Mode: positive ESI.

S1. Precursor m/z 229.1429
    211.132 : 100% C12H19O3+ (H2O lost)
    201.147 : 2%
    199.024 : 5%
    197.032 : 3%
    193.113 : 13%
    187.149 : 1%
    185.069 : 4%
    183.041 : 3%
    173.019 : 1%
    157.113 : 1%
    151.123 : 1%
    147.023 : 44%
    144.993 : 2%
    142.149 : 1%
    141.090 : 5% C8H13O2+ (C4H8O2 lost)
    129.067 : 36%
    111.064 : 7%
    101.107 : 3%
Annotation?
Ion formula probably C12H21O4+. This scan alone may not settle the call. Confidence 0.72. RT 499 s.

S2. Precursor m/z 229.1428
    212.033 : 1%
    211.131 : 100% C12H19O3+ (H2O lost)
    201.077 : 2%
    199.070 : 6%
    197.023 : 3%
    193.117 : 12%
    187.152 : 2%
    185.087 : 5%
    183.138 : 2%
    159.167 : 1%
    151.136 : 1%
    147.091 : 42%
    145.110 : 3%
    141.104 : 3%
    129.096 : 38%
    71.089 : 1%
Annotation?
Ion formula probably C12H21O4+. Confidence 0.61. RT 500 s.

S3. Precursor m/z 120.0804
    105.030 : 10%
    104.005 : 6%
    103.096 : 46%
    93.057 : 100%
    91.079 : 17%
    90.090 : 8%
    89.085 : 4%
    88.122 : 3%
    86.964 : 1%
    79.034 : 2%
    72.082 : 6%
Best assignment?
Ion formula probably C8H10N+. This scan alone may not settle the call. Confidence 0.83. RT 500 s.

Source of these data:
Sample origin: Homo sapiens
Mass spectrometer: LTQ Orbitrap Velos (Thermo Scientific)
Run details: material: maternal plasma
Dataset: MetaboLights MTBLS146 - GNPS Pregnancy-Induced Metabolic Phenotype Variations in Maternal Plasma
